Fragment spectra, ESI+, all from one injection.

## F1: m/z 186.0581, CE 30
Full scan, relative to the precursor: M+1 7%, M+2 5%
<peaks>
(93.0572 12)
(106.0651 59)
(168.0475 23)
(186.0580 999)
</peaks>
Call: Best ion formula, uncertain: C8H12NO2S+. The call may need more than this one scan. Eluted at 239 s.
Peak formulas, by exact mass: m/z 93.0572 C6H7N+•; m/z 106.0651 C7H8N+; m/z 168.0475 C8H10NOS+; m/z 186.0580 C8H12NO2S+ precursor

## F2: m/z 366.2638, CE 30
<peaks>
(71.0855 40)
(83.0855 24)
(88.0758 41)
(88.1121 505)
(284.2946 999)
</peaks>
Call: Best ion formula, uncertain: C21H36NO4+. A better scan would help confirm this. The spectrum may be mixed. Eluted at 239 s.

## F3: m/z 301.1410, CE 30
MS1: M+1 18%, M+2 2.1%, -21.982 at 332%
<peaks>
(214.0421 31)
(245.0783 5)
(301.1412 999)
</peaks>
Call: Composition C16H22NaO4+; not identified further. This ion alone may not settle the call. Eluted at 240 s.

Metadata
Organism: Homo sapiens
MS platform: Thermo Q Exactive HF hybrid Orbitrap
Run details: mass range: lowmz; method: reversed phase C18, positive mode; time: 6 days; material: iPSC-derived cardiomyocytes; genotype: HADHA mutant; treatment: fatty acid supplementation
Project: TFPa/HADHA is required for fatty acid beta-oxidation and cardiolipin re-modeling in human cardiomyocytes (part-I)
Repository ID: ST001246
